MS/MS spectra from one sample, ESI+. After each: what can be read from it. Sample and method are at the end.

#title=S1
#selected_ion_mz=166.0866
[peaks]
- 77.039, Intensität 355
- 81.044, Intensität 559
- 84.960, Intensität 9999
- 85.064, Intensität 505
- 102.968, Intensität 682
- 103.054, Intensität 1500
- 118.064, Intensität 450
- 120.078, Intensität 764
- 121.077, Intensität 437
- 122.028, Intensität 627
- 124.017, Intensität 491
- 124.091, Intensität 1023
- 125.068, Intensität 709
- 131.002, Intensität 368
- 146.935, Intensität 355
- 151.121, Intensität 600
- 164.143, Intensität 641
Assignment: Composition C9H12NO2+; not identified further. This scan alone may not settle the call. Much of the strong signal is not assigned to this ion. RT 4.8 min.

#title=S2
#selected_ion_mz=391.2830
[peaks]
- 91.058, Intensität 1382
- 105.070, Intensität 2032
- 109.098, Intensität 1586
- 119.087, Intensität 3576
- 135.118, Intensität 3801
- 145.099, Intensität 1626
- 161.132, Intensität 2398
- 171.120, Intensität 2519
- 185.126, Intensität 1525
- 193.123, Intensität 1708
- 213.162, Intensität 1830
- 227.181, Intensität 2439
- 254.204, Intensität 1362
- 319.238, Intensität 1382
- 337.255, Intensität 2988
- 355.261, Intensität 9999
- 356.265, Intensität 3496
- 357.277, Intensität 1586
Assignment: Composition C24H39O4+; not identified further. RT 4.8 min.

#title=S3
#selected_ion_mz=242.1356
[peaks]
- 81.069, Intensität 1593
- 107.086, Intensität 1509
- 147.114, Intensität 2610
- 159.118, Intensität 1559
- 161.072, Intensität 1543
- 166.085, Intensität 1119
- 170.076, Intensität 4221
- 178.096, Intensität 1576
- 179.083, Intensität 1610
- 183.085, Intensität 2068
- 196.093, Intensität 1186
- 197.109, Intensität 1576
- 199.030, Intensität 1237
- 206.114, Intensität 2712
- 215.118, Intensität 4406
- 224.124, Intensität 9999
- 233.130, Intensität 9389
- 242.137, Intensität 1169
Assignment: Precursor loses 2 H2O to 206.114, C2H6O to 196.093. RT 4.8 min.

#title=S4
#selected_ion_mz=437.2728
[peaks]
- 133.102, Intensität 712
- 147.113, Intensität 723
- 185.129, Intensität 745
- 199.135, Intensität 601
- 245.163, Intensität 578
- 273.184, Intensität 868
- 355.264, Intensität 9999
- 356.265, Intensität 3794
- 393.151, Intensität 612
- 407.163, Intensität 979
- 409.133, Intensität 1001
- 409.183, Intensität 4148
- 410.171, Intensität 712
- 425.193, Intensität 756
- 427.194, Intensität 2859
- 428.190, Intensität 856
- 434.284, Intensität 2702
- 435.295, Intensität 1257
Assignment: Tentative composition C25H41O4S+. This scan alone may not settle the call. Much of the strong signal is not assigned to this ion. RT 4.9 min.

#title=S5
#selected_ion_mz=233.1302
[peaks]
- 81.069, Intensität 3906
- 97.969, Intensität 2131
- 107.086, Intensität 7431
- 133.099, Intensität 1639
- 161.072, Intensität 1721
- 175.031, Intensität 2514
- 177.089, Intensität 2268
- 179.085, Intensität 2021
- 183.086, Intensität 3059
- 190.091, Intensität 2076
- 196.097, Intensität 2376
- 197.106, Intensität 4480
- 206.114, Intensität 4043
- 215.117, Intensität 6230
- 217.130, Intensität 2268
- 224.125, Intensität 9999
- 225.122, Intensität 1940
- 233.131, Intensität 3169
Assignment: Small ions: 107.086 C8H11+. RT 4.9 min.

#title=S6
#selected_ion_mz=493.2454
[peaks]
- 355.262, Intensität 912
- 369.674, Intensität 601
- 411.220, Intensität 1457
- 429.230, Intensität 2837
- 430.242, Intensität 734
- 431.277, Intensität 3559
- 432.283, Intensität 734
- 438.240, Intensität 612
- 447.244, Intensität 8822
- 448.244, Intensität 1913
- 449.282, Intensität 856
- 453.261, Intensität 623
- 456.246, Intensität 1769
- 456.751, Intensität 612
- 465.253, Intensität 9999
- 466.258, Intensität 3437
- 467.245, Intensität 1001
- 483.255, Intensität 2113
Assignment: Tentative composition C27H33N4O5+. This scan alone may not settle the call. RT 4.9 min.

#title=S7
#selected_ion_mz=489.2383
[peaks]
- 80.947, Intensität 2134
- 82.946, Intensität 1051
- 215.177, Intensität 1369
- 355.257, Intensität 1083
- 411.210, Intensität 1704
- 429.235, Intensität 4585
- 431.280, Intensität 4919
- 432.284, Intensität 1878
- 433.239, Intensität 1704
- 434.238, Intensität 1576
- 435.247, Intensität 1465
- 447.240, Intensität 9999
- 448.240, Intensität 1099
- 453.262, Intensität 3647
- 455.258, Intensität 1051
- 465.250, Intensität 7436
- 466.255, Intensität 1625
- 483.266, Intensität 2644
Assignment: Precursor loses HCl to 453.262. RT 4.9 min.

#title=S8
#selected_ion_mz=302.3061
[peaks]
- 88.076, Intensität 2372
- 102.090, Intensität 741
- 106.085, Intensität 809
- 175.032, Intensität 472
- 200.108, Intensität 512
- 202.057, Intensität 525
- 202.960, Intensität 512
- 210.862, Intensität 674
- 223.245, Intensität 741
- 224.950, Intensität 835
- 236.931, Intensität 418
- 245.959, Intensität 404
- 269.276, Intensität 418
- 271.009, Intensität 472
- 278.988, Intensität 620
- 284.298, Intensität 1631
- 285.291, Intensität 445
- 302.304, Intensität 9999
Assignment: Composition C18H40NO2+; not identified further. RT 5.1 min.

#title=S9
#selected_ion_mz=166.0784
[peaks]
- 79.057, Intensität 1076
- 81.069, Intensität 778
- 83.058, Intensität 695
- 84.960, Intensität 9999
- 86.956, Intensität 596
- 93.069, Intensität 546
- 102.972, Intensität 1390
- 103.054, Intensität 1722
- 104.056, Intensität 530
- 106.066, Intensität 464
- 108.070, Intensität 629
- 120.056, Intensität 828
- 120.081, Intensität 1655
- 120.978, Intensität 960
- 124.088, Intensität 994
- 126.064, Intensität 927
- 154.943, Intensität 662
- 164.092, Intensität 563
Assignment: Small ions: 93.069 C7H9+. RT 5.1 min.

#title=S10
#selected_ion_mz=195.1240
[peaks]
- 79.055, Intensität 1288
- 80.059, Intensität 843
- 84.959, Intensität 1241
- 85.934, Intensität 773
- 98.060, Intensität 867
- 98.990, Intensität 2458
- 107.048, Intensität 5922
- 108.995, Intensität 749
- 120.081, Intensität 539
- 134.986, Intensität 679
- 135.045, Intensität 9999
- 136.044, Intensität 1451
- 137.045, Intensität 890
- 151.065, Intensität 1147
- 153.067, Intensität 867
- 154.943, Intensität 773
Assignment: Small ions: 120.081 C8H10N+, 98.060 C5H8NO+. RT 5.2 min.

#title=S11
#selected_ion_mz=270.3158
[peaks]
- 100.112, Intensität 123
- 102.127, Intensität 496 = C6H16N+
- 184.205, Intensität 291 = C12H26N+ loss of C6H14
- 186.222, Intensität 3650 = C12H28N+ loss of C6H12
- 187.227, Intensität 357
- 188.923, Intensität 86
- 243.094, Intensität 76
- 270.316, Intensität 9999 = C18H40N+ (precursor)
Assignment: Composition C18H40N+; not identified further. This scan alone may not settle the call. Estimated probability 0.97. RT 5.4 min.

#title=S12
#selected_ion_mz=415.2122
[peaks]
- 83.050, Intensität 523
- 93.070, Intensität 523 = C7H9+
- 119.086, Intensität 9999 = C9H11+
- 120.091, Intensität 1893
- 133.065, Intensität 523 = C9H9O+
- 135.081, Intensität 998 = C9H11O+
- 145.104, Intensität 441
- 164.934, Intensität 674
- 181.102, Intensität 651 = C14H13+
- 213.966, Intensität 592
- 230.913, Intensität 558
- 234.934, Intensität 534
- 260.033, Intensität 464
- 275.881, Intensität 709
- 340.916, Intensität 464
- 344.967, Intensität 511
- 371.247, Intensität 430
- 413.274, Intensität 1881
Assignment: Likely formula C24H30O6 ([M+H]+, ion C24H31O6+). Estimated probability 0.79. RT 5.5 min.

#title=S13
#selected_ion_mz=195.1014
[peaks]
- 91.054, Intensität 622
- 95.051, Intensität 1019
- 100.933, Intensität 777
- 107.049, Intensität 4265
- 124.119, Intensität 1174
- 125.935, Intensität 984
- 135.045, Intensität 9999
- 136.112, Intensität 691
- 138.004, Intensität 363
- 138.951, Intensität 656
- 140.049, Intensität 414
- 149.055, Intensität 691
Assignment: Composition C11H15O3+; not identified further. This scan alone may not settle the call. RT 5.5 min.

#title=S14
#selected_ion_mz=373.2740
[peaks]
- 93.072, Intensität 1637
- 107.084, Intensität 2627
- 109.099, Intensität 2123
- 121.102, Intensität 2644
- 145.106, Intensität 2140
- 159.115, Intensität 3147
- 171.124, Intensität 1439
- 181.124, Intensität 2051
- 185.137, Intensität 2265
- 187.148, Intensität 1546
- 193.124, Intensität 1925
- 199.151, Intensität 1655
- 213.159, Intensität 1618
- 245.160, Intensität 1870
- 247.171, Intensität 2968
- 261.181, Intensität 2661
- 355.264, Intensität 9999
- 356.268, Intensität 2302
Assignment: Composition C24H37O3+; not identified further. RT 5.6 min.

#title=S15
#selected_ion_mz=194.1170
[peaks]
- 77.037, Intensität 974
- 82.933, Intensität 769
- 98.985, Intensität 1025
- 103.953, Intensität 820
- 106.021, Intensität 974
- 107.050, Intensität 5639 = C7H7O+ loss of C4H9NO
- 135.009, Intensität 1179
- 135.045, Intensität 9999 = C8H7O2+ loss of C3H9N
- 136.049, Intensität 1205
- 150.896, Intensität 1077
- 154.070, Intensität 948
- 158.013, Intensität 871
- 170.963, Intensität 769
- 194.113, Intensität 641
Assignment: Composition C11H16NO2+; not identified further. This scan alone may not settle the call. Estimated probability 0.98. RT 5.6 min.

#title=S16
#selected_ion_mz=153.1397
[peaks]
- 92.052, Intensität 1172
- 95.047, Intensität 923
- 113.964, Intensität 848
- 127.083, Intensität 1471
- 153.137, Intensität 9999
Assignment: Tentative composition C9H17N2+. This scan alone may not settle the call. RT 5.7 min.

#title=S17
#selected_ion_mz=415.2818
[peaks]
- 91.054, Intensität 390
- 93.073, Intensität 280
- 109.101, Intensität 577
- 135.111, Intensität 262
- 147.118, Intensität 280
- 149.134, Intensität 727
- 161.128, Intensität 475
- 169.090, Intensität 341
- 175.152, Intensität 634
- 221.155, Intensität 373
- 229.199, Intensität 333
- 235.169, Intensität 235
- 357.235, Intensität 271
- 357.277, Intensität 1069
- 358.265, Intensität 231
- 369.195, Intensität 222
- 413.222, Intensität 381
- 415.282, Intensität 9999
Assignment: [M+Na]+ of C24H40O4; a weak lead is Hyodeoxycholic acid, CC(CCC(=O)O)C1CCC2C3CC(O)C4CC(O)CCC4(C)C3CCC12C or something close to it. RT 5.9 min.

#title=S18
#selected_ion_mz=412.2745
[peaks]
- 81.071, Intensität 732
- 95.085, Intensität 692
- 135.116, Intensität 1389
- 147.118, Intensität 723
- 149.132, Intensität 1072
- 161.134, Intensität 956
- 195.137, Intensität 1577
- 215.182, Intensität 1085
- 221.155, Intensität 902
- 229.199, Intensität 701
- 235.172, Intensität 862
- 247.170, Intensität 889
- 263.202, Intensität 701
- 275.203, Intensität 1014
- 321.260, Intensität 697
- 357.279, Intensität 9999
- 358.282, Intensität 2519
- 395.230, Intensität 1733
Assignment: Small ions: 149.132 C11H17+, 147.118 C11H15+, 135.116 C10H15+, 95.085 C7H11+. RT 5.9 min.

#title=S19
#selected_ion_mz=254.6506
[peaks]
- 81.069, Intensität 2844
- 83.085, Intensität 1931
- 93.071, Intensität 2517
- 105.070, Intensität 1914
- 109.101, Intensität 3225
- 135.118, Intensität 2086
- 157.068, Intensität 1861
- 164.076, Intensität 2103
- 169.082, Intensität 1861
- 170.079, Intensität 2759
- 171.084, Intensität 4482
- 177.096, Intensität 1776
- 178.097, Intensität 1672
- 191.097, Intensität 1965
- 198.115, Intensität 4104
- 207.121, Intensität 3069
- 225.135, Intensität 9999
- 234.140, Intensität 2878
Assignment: No confident match or formula. RT 6.0 min.

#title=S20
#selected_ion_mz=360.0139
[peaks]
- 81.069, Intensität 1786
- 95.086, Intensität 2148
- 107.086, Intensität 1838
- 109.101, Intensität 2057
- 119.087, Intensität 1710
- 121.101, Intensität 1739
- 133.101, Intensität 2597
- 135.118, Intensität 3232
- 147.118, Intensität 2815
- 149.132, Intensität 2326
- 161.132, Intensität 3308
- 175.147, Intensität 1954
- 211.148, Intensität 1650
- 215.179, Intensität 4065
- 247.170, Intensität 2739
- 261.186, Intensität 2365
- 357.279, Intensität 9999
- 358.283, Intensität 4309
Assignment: Small ions: 149.132 C11H17+, 147.118 C11H15+, 135.118 C10H15+, 133.101 C10H13+, 121.101 C9H13+, 109.101 C8H13+, 107.086 C8H11+, 95.086 C7H11+. RT 6.0 min.

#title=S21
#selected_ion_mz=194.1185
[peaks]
- 85.029, Intensität 684 = C4H5O2+
- 98.059, Intensität 945
- 100.937, Intensität 745
- 107.049, Intensität 9999 = C7H7O+ loss of C4H9NO
- 107.084, Intensität 1409
- 133.097, Intensität 1086
- 135.044, Intensität 8490 = C8H7O2+ loss of C3H9N
- 176.070, Intensität 865
- 194.119, Intensität 865 = C11H16NO2+ (precursor)
Assignment: Tentative composition C11H16NO2+. Estimated probability 0.79. RT 6.0 min.

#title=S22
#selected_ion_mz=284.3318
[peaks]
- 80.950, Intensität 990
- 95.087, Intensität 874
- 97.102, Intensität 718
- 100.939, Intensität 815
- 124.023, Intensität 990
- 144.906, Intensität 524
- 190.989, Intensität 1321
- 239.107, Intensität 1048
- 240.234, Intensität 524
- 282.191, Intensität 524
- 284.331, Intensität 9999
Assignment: Tentative composition C19H42N+. RT 6.2 min.

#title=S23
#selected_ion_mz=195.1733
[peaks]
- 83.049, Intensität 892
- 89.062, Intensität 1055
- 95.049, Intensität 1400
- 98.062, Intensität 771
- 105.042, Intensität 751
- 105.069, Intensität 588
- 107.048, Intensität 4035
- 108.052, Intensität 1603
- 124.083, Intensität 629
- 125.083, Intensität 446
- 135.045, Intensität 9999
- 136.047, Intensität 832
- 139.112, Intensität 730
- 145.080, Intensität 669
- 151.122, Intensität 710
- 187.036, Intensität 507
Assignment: Tentative composition C13H23O+. This scan alone may not settle the call. Much of the strong signal is not assigned to this ion. RT 6.2 min.

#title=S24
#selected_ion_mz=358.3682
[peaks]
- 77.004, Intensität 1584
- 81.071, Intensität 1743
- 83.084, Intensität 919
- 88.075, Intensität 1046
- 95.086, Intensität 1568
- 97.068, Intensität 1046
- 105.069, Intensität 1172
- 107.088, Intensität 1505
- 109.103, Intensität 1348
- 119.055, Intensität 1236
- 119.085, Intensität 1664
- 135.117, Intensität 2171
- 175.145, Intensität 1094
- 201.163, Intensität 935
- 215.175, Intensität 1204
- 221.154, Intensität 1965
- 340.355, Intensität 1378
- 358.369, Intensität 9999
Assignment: Tentative composition C22H48NO2+. RT 6.2 min.

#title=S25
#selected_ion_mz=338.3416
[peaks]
- 81.070, Intensität 3881 = C6H9+
- 83.085, Intensität 9999 = C6H11+
- 86.060, Intensität 2088 = C4H8NO+
- 93.071, Intensität 3149
- 95.086, Intensität 5746 = C7H11+
- 97.066, Intensität 2873
- 97.101, Intensität 8061 = C7H13+
- 100.076, Intensität 4135 = C5H10NO+
- 109.100, Intensität 3266
- 111.080, Intensität 3679 = C7H11O+
- 111.117, Intensität 3647 = C8H15+
- 114.092, Intensität 3298 = C6H12NO+
- 121.101, Intensität 7612 = C9H13+
- 123.113, Intensität 2439
- 135.117, Intensität 3108 = C10H15+
- 142.122, Intensität 2450
- 321.318, Intensität 2025
- 338.343, Intensität 3330 = C22H44NO+ (precursor)
Assignment: Likely formula C22H43NO ([M+H]+, ion C22H44NO+). Class: Fatty Acyls. Estimated probability 0.96. RT 6.4 min.

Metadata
Source: Cutibacterium acnes
Acquired on: maXis
Strain: Propionibacterium acnes HL036PA2
Medium: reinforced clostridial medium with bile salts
Material: bacterial culture
Time: 72 h anaerobic incubation
Method: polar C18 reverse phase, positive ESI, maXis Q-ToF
Extract: methanol
Title: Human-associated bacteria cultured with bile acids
